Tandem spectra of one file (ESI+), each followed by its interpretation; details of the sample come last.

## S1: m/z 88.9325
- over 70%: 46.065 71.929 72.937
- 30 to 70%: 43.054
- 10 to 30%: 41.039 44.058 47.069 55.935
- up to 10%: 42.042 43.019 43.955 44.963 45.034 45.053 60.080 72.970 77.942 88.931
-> Probably not a sample metabolite as such: iron adduct ion, FeHO2+.

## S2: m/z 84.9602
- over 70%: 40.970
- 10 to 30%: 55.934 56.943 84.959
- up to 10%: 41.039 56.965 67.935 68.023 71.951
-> Likely inorganic or metal-containing ion.

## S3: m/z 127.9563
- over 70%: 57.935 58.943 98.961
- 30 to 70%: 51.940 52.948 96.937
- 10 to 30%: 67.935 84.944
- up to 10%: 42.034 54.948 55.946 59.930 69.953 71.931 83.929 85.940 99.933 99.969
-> Likely inorganic or metal-containing ion.

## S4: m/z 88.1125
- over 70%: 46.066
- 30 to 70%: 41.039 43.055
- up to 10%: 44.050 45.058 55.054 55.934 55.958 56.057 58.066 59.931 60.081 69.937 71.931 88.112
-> C5H14N+; most likely C5H13N as [M+H]+. No structure assigned. Class: Organonitrogen compounds.
Assigned peaks: 88.112 C5H14N+ (precursor); 60.081 C3H10N+ loss of C2H4; 46.066 C2H8N+ loss of C3H6; 44.050 C2H6N+ loss of C3H8; 43.055 C3H7+ loss of C2H7N; 41.039 C3H5+ loss of C2H9N
Ranked candidates for C5H13N [M+H]+: N-ethylpropan-1-amine, CCCNCC, p=16%; N,N-dimethylpropan-1-amine, CCCN(C)C, p=8%; N-ethylpropan-2-amine, CCNC(C)C, p=4%; methanidyl-methyl-propan-2-ylazanium, [CH2-][NH+](C)C(C)C, p=3%; something else, p=69%

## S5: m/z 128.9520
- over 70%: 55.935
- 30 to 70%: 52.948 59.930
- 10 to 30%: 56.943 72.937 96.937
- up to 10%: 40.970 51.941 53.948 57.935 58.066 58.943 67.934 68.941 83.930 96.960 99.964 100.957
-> Likely inorganic or metal-containing ion.

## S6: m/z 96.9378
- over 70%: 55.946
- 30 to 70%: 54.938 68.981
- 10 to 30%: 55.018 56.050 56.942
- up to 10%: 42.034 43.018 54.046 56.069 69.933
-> Likely inorganic or metal-containing ion.

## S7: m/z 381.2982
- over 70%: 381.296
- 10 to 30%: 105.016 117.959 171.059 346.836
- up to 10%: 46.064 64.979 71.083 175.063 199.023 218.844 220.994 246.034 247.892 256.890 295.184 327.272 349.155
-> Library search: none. No formula scored well.

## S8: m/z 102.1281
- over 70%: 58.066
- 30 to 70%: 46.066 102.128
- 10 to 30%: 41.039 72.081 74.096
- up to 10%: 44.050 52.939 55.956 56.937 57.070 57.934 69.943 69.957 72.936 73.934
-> Likely Triethylamine, CCN(CC)CC (C6H15N, [M+H]+). Class: Organonitrogen compounds.
Assigned peaks: 102.128 C6H16N+ (precursor); 74.096 C4H12N+ loss of C2H4; 72.081 C4H10N+ loss of C2H6; 58.066 C3H8N+ loss of C3H8; 57.070 C4H9+ loss of C2H7N; 46.066 C2H8N+ loss of C4H8; 44.050 C2H6N+ loss of C4H10; 41.039 C3H5+ loss of C3H11N
Ranked candidates for C6H15N [M+H]+: Triethylamine, CCN(CC)CC, p=80%; something else, p=20%

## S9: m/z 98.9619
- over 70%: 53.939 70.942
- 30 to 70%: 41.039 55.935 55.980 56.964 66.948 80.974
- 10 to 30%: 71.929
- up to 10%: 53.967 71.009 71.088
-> Likely inorganic or metal-containing ion.

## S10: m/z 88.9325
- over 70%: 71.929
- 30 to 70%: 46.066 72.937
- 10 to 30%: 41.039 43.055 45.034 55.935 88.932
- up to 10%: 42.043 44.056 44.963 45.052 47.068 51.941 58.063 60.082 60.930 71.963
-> Probably not a sample metabolite as such: iron adduct ion, FeHO2+.

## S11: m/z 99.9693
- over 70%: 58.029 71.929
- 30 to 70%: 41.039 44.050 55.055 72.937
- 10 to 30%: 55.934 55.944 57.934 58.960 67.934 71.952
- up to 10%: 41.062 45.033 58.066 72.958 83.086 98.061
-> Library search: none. No formula scored well.

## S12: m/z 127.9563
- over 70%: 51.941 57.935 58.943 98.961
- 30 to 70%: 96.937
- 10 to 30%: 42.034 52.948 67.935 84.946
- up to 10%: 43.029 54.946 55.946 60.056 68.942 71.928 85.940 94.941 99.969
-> Likely inorganic or metal-containing ion.

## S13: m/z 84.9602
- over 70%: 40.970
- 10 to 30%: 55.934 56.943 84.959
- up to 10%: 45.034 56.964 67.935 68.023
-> Likely inorganic or metal-containing ion.

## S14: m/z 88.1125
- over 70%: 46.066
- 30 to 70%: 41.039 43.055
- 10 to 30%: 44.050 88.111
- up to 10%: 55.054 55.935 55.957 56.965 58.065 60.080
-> C5H14N+; most likely C5H13N as [M+H]+. No structure assigned. Class: Organonitrogen compounds.
Assigned peaks: 88.111 C5H14N+ (precursor); 46.066 C2H8N+ loss of C3H6; 44.050 C2H6N+ loss of C3H8; 43.055 C3H7+ loss of C2H7N; 41.039 C3H5+ loss of C2H9N
Ranked candidates for C5H13N [M+H]+: N-ethylpropan-1-amine, CCCNCC, p=16%; N,N-dimethylpropan-1-amine, CCCN(C)C, p=8%; N-ethylpropan-2-amine, CCNC(C)C, p=4%; methanidyl-methyl-propan-2-ylazanium, [CH2-][NH+](C)C(C)C, p=3%; something else, p=69%

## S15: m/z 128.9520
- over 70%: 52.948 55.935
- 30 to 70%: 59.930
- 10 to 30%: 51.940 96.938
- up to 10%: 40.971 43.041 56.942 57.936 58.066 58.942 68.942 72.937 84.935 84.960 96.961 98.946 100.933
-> Likely inorganic or metal-containing ion.

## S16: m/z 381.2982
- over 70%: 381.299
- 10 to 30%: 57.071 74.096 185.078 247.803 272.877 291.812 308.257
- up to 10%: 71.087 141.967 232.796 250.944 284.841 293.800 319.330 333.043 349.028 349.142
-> Best ion formula, uncertain: C21H42NaO4+. This spectrum alone may not be enough to confirm it.

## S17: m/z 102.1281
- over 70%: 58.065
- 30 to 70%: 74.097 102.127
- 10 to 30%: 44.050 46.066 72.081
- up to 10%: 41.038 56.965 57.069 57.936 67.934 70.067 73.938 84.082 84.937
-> Likely Triethylamine, CCN(CC)CC (C6H15N, [M+H]+). Class: Organonitrogen compounds.
Assigned peaks: 102.127 C6H16N+ (precursor); 74.097 C4H12N+ loss of C2H4; 72.081 C4H10N+ loss of C2H6; 58.065 C3H8N+ loss of C3H8; 57.069 C4H9+ loss of C2H7N; 46.066 C2H8N+ loss of C4H8; 44.050 C2H6N+ loss of C4H10; 41.038 C3H5+ loss of C3H11N
Ranked candidates for C6H15N [M+H]+: Triethylamine, CCN(CC)CC, p=80%; something else, p=20%

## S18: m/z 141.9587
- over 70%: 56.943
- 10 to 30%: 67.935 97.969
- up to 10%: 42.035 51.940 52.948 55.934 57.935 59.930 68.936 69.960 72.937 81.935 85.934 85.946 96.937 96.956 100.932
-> Likely inorganic or metal-containing ion.

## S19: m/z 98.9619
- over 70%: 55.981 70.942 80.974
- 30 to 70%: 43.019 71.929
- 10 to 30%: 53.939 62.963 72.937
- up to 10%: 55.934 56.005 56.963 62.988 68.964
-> Likely inorganic or metal-containing ion.

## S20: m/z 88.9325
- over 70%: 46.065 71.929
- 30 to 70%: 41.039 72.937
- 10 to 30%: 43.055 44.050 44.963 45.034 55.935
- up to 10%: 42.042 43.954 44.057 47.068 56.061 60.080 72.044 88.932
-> Probably not a sample metabolite as such: iron adduct ion, FeHO2+.

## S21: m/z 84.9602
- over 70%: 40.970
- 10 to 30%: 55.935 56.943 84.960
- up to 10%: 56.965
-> Likely inorganic or metal-containing ion.

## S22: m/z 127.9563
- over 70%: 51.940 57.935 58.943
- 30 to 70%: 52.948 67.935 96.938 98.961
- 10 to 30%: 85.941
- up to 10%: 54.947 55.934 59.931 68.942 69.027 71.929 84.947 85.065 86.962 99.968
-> Likely inorganic or metal-containing ion.

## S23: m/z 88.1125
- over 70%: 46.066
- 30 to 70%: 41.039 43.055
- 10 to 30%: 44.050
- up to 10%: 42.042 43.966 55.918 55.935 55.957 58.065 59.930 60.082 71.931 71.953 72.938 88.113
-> C5H14N+; most likely C5H13N as [M+H]+. No structure assigned. Class: Organonitrogen compounds.
Assigned peaks: 88.113 C5H14N+ (precursor); 58.065 C3H8N+ loss of C2H6; 46.066 C2H8N+ loss of C3H6; 44.050 C2H6N+ loss of C3H8; 43.055 C3H7+ loss of C2H7N; 41.039 C3H5+ loss of C2H9N
Ranked candidates for C5H13N [M+H]+: N-ethylpropan-1-amine, CCCNCC, p=16%; N,N-dimethylpropan-1-amine, CCCN(C)C, p=8%; N-ethylpropan-2-amine, CCNC(C)C, p=4%; methanidyl-methyl-propan-2-ylazanium, [CH2-][NH+](C)C(C)C, p=3%; something else, p=69%

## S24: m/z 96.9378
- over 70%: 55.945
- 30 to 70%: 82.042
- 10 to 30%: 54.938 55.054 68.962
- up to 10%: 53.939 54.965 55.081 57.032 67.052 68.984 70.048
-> Likely inorganic or metal-containing ion.

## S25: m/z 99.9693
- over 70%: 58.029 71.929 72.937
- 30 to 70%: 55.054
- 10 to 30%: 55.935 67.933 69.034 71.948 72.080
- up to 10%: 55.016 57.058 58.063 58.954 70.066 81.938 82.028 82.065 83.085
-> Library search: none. No formula scored well.

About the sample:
Organism or sample type: Homo sapiens
Acquired on: 6545 Q-TOF LC/MS
Sample metadata: dose: 05 uL injection
Data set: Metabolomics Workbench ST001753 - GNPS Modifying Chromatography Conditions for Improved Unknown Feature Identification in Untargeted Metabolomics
